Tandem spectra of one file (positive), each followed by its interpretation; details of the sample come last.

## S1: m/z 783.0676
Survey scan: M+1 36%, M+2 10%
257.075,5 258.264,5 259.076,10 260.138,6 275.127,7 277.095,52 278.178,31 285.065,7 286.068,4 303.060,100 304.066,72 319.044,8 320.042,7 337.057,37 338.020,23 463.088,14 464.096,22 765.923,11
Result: Best ion formula, uncertain: C34H23O22+. This scan alone may not settle the call. Some main peaks are unassigned, so the spectrum may be mixed. RT = 1180 s CE 35.

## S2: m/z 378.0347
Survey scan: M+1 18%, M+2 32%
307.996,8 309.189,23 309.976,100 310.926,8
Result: Reads as inorganic or metal-containing ion. This scan alone may not settle the call. RT = 1187 s CE 35.

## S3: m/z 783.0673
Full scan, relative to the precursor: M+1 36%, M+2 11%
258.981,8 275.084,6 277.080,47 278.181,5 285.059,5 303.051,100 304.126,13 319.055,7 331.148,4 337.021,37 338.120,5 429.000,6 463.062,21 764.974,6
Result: Best ion formula, uncertain: C34H23O22+. This scan alone may not settle the call. RT = 1177 s CE 35.
Fragment ions: m/z 337.021 C14H9O10+; m/z 303.051 C15H11O7+

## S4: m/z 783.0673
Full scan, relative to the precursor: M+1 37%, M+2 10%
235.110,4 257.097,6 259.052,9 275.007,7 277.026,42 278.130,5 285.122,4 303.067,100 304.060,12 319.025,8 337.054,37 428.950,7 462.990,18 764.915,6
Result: Best ion formula, uncertain: C34H23O22+. This scan alone may not settle the call. RT = 1181 s CE 35.
Fragment ions: m/z 337.054 C15H13O9+; m/z 303.067 C19H11O4+; m/z 257.097 C19H13O+

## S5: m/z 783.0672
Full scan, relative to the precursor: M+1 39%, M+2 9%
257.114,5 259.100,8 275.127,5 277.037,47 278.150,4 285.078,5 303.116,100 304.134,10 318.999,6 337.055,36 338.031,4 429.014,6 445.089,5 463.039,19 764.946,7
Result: Best ion formula, uncertain: C34H23O22+. This scan alone may not settle the call. RT = 1186 s CE 35.
Fragment ions: m/z 337.055 C15H13O9+; m/z 303.116 C24H15+; m/z 285.078 C16H13O5+; m/z 277.037 C13H9O7+

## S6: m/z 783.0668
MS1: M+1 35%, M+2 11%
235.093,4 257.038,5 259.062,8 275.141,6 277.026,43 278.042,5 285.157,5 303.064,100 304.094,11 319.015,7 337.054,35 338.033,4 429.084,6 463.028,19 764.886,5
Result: Ion formula C34H23O22+; adduct and structure open. This scan alone may not settle the call. RT = 1192 s CE 35.
Fragment ions: m/z 337.054 C15H13O9+; m/z 303.064 C19H11O4+; m/z 259.062 C14H11O5+

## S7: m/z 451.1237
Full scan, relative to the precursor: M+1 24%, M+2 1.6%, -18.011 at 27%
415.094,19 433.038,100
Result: Best ion formula, uncertain: C21H23O11+. This scan alone may not settle the call. Some main peaks are unassigned, so the spectrum may be mixed. RT = 1199 s CE 35.

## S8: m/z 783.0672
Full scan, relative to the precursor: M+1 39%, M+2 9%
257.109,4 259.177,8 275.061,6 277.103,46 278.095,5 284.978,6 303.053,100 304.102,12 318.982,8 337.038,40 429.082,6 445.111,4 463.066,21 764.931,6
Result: Best ion formula, uncertain: C34H23O22+. This scan alone may not settle the call. RT = 1183 s CE 35.
Fragment ions: m/z 463.066 C24H15O10+; m/z 277.103 C22H13+

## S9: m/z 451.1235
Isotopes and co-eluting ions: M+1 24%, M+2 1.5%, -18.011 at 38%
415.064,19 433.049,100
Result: Best ion formula, uncertain: C21H23O11+. This scan alone may not settle the call. Some main peaks are unassigned, so the spectrum may be mixed. RT = 1207 s CE 35.

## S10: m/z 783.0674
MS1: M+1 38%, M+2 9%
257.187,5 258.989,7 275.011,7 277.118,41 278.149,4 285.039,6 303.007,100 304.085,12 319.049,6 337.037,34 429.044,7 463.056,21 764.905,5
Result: Best ion formula, uncertain: C34H23O22+. This scan alone may not settle the call. Some main peaks are unassigned, so the spectrum may be mixed. RT = 1184 s CE 35.

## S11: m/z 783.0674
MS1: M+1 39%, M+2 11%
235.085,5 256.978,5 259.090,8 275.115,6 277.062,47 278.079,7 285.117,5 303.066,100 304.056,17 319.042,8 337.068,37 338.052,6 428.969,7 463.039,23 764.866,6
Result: Best ion formula, uncertain: C34H23O22+. This scan alone may not settle the call. RT = 1176 s CE 35.
Fragment ions: m/z 303.066 C19H11O4+; m/z 256.978 C5H5O12+

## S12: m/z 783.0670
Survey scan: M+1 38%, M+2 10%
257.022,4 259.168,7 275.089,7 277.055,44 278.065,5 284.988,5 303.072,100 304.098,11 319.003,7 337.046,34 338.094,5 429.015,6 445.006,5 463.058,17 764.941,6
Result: Ion formula C34H23O22+; adduct and structure open. This scan alone may not settle the call. RT = 1190 s CE 35.

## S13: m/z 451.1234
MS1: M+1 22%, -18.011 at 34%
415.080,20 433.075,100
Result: Best ion formula, uncertain: C21H23O11+. This scan alone may not settle the call. Some main peaks are unassigned, so the spectrum may be mixed. RT = 1206 s CE 35.

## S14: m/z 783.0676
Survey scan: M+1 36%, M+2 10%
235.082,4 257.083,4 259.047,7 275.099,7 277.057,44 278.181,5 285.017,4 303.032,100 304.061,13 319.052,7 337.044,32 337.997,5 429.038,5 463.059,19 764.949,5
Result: Best ion formula, uncertain: C34H23O22+. This scan alone may not settle the call. RT = 1179 s CE 35.
Fragment ions: m/z 303.032 C11H11O10+; m/z 259.047 C10H11O8+; m/z 257.083 C15H13O4+

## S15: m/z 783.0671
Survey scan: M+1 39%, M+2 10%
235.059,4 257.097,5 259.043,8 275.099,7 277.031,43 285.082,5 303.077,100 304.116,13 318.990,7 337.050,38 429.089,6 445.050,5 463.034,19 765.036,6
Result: Best ion formula, uncertain: C34H23O22+. This scan alone may not settle the call. RT = 1188 s CE 35.

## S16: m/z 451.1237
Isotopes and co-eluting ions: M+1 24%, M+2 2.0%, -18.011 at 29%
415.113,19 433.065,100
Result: Best ion formula, uncertain: C21H23O11+. This scan alone may not settle the call. Some main peaks are unassigned, so the spectrum may be mixed. RT = 1200 s CE 35.

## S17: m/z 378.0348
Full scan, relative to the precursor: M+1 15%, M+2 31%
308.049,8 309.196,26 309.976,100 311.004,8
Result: Reads as inorganic or metal-containing ion. This scan alone may not settle the call. RT = 1185 s CE 35.

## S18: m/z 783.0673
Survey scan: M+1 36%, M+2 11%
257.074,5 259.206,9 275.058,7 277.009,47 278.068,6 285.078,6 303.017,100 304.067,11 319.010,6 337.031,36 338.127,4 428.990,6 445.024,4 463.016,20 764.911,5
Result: Best ion formula, uncertain: C34H23O22+. This scan alone may not settle the call. RT = 1177 s CE 35.

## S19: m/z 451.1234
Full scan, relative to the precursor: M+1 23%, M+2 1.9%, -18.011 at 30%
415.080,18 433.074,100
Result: Best ion formula, uncertain: C21H23O11+. This scan alone may not settle the call. Some main peaks are unassigned, so the spectrum may be mixed. RT = 1204 s CE 35.

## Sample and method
Listed for the study as a whole: Jatropha curcas, blank sample
Instrument: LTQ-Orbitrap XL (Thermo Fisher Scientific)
Sample metadata: organism: Jatropha curcas; isolate: KDRI2022_SE15_JC0001; tissue: fruit; dev stage: stage 1 (female flower-buds)
Study: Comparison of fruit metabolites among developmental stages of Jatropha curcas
